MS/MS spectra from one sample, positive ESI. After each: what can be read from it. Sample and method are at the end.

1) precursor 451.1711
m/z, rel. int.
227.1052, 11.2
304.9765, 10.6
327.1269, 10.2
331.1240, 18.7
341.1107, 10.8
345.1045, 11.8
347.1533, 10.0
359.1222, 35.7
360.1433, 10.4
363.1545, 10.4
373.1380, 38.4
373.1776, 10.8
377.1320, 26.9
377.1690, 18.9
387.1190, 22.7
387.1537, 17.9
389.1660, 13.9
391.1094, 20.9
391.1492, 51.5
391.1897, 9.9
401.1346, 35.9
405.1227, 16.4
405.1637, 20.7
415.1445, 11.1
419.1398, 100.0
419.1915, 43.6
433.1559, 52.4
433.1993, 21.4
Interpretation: Precursor loses CH2O2 to 405.1637, C2H4O2 to 391.1492, CH2O2 + H2O to 387.1537, C2H2O3 to 377.1690. RT 241 s.

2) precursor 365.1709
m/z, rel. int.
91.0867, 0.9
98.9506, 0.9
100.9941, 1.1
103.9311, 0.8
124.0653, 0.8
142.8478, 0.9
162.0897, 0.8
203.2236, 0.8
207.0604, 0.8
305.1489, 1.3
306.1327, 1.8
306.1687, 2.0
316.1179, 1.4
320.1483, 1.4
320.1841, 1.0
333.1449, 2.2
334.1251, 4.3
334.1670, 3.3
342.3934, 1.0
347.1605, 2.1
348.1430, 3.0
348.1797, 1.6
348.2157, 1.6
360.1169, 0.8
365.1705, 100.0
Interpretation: Ion formula probably C18H25N2O6+. A better scan would help confirm this. RT 226 s.

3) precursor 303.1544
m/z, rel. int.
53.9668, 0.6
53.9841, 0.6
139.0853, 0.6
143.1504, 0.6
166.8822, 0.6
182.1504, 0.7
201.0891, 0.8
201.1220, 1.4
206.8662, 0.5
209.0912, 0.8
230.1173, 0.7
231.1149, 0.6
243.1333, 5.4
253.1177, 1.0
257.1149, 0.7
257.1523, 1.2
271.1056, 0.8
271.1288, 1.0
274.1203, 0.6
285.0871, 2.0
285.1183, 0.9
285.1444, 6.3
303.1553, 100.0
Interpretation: Ion formula probably C13H23N2O6+. (p = 0.81). RT 64 s.
Peaks:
m/z 139.0853 C7H11N2O+
m/z 201.1220 C9H17N2O3+
m/z 209.0912 C10H13N2O3+ loss of C3H10O3
m/z 243.1333 C11H19N2O4+ loss of C2H4O2
m/z 253.1177 C12H17N2O4+ loss of CH6O2
m/z 271.1288 C12H19N2O5+ loss of CH4O
m/z 285.1444 C13H21N2O5+ loss of H2O
m/z 303.1553 precursor
Candidates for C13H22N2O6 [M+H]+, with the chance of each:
6% CN=C1CC(O)(CO)CC(NC(C(=O)O)C(C)O)=C1OC
5% COC1=C(NCC(C)O)CC(O)(CO)CC1=NCC(=O)O
4% Mycosporine-ornithine, COC1=C(NCCCC(N)C(=O)O)CC(O)(CO)CC1=O
4% COC1=C(NCCO)CC(O)(CO)CC1=[N+](C)CC(=O)[O-]
81% something else

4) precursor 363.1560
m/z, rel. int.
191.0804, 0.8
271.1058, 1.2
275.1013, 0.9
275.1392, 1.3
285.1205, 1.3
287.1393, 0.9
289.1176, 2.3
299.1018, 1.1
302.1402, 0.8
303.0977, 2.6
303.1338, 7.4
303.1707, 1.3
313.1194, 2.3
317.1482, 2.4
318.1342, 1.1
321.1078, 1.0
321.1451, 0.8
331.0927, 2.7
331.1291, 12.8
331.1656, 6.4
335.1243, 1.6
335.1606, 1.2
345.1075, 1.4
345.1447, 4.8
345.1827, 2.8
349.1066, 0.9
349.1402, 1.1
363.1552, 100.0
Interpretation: Ion formula probably C21H24NaO4+. A better scan would help confirm this. (p = 0.65). RT 234 s.
Peaks:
m/z 275.1392 C18H20NaO+ loss of C3H4O3
m/z 287.1393 C19H20NaO+ loss of C2H4O3
m/z 289.1176 C18H18NaO2+ loss of C3H6O2
m/z 303.0977 C18H16NaO3+ loss of C3H8O
m/z 303.1338 C19H20NaO2+ loss of C2H4O2
m/z 321.1078 C18H18NaO4+ loss of C3H6
m/z 321.1451 C19H22NaO3+ loss of C2H2O
m/z 331.1291 C20H20NaO3+ loss of CH4O
m/z 335.1243 C19H20NaO4+ loss of C2H4
m/z 335.1606 C20H24NaO3+ loss of CO
m/z 345.1447 C21H22NaO3+ loss of H2O
m/z 349.1402 C20H22NaO4+ loss of CH2
m/z 363.1552 precursor

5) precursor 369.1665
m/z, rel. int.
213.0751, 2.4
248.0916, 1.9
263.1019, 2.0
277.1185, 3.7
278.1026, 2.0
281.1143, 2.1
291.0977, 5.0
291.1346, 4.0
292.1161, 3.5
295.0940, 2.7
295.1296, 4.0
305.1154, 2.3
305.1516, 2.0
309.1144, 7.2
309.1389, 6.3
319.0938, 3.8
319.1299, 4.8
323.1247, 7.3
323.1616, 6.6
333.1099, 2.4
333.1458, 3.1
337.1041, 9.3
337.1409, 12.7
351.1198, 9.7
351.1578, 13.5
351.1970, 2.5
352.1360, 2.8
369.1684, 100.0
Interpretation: Ion formula probably C22H25O5+. RT 163 s.

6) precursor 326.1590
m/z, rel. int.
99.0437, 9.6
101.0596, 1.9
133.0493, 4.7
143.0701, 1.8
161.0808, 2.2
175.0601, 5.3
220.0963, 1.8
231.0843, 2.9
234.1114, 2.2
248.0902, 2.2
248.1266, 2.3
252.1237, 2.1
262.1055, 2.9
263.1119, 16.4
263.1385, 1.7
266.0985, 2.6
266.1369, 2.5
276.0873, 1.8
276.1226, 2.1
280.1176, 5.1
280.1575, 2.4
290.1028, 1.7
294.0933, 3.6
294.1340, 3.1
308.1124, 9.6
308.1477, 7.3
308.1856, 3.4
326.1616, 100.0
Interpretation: Precursor loses H2O to 308.1477, C2H6O to 280.1176, C2H4O2 to 266.1369. By mass alone: 143.0701 C7H11O3+, 133.0493 C5H9O4+, 101.0596 C5H9O2+, 99.0437 C5H7O2+. RT 137 s.

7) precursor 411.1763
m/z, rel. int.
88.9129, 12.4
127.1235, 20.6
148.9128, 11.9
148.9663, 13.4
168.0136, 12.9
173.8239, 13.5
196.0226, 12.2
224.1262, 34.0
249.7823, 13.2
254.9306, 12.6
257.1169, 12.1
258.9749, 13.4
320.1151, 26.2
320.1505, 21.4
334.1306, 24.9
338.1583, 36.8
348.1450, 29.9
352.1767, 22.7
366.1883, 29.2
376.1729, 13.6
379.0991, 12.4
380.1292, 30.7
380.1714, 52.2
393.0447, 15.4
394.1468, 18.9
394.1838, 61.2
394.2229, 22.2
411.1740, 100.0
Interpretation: Ion formula probably C22H28NaO6+. This ion alone may not settle the call. RT 236 s.

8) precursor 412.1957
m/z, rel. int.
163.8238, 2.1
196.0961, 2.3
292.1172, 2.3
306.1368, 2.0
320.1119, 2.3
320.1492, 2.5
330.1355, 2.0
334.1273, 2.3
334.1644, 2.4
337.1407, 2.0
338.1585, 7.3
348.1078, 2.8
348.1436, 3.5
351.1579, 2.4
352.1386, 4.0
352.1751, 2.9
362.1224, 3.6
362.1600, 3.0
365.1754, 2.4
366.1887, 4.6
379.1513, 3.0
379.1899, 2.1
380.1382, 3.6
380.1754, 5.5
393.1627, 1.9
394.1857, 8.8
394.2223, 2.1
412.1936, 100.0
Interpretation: Ion formula probably C20H30NO8+. (p = 0.63). RT 217 s.
Peaks:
m/z 196.0961 C10H14NO3+
m/z 292.1172 C15H18NO5+
m/z 320.1492 C17H22NO5+ loss of C3H8O3
m/z 334.1273 C17H20NO6+ loss of C3H10O2
m/z 334.1644 C18H24NO5+ loss of C2H6O3
m/z 338.1585 C17H24NO6+ loss of C3H6O2
m/z 348.1436 C18H22NO6+ loss of C2H8O2
m/z 352.1386 C17H22NO7+ loss of C3H8O
m/z 352.1751 C18H26NO6+ loss of C2H4O2
m/z 362.1600 C19H24NO6+ loss of CH6O2
m/z 366.1887 C19H28NO6+ loss of CH2O2
m/z 394.1857 C20H28NO7+ loss of H2O
m/z 412.1936 precursor

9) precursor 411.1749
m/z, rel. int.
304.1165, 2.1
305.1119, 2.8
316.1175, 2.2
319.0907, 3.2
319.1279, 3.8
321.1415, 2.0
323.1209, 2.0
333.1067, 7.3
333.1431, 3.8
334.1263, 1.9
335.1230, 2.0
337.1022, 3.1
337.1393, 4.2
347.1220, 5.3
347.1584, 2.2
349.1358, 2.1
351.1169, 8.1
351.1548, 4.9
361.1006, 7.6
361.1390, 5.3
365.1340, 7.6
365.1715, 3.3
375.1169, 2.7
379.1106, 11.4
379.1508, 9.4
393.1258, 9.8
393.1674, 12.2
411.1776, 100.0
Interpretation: Precursor loses CH2O2 + H2O to 347.1584. RT 152 s.

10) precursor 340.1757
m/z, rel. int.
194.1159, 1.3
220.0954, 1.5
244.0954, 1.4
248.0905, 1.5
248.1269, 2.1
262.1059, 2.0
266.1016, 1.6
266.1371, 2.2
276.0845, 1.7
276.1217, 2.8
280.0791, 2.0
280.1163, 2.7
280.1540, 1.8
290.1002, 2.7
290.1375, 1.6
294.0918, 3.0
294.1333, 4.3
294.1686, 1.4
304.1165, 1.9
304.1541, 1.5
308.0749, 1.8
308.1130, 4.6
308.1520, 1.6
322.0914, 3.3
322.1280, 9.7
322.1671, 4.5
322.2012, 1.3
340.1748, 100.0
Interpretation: Precursor loses 2 H2O to 304.1541, CH2O2 to 294.1686, C2H6O to 294.1333, C2H4O2 to 280.1540. RT 128 s.

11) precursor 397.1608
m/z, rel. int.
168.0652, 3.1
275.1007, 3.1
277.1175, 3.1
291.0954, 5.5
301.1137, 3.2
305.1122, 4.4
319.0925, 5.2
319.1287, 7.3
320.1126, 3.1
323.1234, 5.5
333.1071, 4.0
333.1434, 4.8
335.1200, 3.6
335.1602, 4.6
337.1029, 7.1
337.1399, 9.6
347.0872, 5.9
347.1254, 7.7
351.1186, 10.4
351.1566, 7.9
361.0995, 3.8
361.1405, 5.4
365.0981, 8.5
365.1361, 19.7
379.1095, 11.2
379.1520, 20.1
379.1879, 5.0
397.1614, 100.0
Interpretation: Precursor loses C2H6O to 351.1186, C2H4O2 to 337.1399, CH2O2 + H2O to 333.1434. By mass alone: 168.0652 C8H10NO3+. RT 135 s.

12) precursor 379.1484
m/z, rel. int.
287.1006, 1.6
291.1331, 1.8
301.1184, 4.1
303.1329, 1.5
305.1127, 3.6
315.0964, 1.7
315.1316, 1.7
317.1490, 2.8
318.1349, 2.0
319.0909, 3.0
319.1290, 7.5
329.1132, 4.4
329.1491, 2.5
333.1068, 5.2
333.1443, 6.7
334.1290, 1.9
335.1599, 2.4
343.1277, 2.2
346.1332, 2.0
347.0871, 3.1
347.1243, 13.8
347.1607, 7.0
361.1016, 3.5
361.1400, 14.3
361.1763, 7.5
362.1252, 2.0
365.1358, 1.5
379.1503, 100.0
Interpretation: Precursor loses 2 H2O to 343.1277, C2H6O to 333.1068, CH2O2 + H2O to 315.1316. RT 154 s.

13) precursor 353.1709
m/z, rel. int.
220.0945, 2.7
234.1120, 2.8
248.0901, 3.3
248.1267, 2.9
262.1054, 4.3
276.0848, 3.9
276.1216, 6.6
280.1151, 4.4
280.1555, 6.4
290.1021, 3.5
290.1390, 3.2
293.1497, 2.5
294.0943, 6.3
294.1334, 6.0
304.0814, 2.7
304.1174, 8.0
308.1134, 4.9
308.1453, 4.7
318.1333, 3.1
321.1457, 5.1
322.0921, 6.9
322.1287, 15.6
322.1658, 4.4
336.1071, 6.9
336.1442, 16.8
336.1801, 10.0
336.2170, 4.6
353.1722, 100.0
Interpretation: Precursor loses NH3 to 336.1442, CH5N to 322.1287, H2O + NH3 to 318.1333, C2H7N to 308.1134. RT 201 s.

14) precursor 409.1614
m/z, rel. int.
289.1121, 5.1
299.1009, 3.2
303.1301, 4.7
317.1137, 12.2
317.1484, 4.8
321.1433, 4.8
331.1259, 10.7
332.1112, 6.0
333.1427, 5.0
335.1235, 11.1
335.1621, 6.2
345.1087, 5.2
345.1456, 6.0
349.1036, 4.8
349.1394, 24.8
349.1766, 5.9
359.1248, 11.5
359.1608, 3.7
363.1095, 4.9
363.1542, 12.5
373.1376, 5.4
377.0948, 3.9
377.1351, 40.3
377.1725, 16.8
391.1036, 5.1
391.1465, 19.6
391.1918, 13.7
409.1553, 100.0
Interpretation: Precursor loses CH4O to 377.1351, CH2O2 to 363.1542, C2H4O2 to 349.1394, CH2O2 + H2O to 345.1456. RT 231 s.

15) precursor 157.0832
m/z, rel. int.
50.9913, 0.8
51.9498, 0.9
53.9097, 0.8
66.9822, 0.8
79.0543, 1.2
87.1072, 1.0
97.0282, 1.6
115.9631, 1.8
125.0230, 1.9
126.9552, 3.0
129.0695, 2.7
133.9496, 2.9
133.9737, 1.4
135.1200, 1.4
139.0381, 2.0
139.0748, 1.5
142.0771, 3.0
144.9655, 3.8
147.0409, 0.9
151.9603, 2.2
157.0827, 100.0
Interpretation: By mass alone: 97.0282 C5H5O2+. RT 96 s.

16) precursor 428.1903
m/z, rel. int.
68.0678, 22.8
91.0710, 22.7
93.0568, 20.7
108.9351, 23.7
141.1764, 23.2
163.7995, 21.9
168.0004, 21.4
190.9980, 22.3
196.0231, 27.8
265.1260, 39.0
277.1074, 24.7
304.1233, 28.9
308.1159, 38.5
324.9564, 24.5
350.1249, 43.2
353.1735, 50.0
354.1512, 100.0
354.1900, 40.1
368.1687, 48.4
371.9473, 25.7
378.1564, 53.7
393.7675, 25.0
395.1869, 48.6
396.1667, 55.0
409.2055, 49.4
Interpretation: Precursor loses C2H4O2 to 368.1687, C2H2O3 to 354.1900. RT 223 s.

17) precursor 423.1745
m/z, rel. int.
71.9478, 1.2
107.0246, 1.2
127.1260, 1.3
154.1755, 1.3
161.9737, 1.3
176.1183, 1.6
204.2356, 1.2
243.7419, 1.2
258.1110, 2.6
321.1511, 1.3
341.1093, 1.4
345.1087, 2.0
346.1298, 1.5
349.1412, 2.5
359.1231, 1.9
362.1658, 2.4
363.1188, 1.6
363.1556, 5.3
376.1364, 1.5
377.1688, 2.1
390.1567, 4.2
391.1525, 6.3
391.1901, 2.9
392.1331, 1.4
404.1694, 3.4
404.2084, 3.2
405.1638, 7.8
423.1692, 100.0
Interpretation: Precursor loses H2O to 405.1638, CH2O2 to 377.1688. RT 188 s.

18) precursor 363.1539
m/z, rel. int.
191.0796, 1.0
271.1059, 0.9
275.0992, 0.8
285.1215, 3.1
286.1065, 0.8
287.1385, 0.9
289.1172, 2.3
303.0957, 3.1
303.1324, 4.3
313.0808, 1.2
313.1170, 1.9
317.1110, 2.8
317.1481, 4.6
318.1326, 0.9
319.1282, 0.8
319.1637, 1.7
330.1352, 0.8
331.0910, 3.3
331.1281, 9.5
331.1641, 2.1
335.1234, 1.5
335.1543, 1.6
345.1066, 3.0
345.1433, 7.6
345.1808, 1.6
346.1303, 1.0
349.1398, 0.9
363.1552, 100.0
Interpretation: Precursor loses H2O to 345.1433, CH4O to 331.1281, CH2O2 to 317.1481, C2H4O2 to 303.1324. Ranked ion formulas (unconfirmed): C18H23N2O6+ (72% of fragment height). Top candidate: [M+H]+ of C18H22N2O6. Under C18H23N2O6+: main product ions: 345.1433 C18H21N2O5+, 335.1234 C16H19N2O6+, 331.1281 C17H19N2O5+, 319.1637 C17H23N2O4+, 319.1282 C16H19N2O5+, 318.1326 C17H20NO5+, 317.1481 C17H21N2O4+, 317.1110 C16H17N2O5+, 313.1170 C17H17N2O4+, 303.1324 C16H19N2O4+, 303.0957 C15H15N2O5+, 289.1172 C15H17N2O4+, 287.1385 C16H19N2O3+, 286.1065 C16H16NO4+, 285.1215 C16H17N2O3+, 271.1059 C15H15N2O3+. RT 177 s.

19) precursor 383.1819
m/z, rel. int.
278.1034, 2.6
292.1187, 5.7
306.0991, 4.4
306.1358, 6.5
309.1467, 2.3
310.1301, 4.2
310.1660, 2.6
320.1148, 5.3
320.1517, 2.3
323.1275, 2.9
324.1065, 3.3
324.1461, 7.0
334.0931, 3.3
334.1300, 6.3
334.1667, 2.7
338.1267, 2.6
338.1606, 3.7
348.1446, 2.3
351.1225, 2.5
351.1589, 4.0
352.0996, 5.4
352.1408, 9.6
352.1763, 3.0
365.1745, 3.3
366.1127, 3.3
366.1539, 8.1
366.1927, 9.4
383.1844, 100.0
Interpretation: Precursor loses NH3 to 366.1539, H2O + NH3 to 348.1446, CH3NO to 338.1606, C3H9NO2 to 292.1187. RT 206 s.

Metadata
Source given for the study: environmental samples
Mass spectrometer: Q Exactive
Material: deep seawater dissolved organic matter
Setting: Station M, Pacific, deep water (>500 m)
Project: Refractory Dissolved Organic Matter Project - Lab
Tags: dissolved organic matter
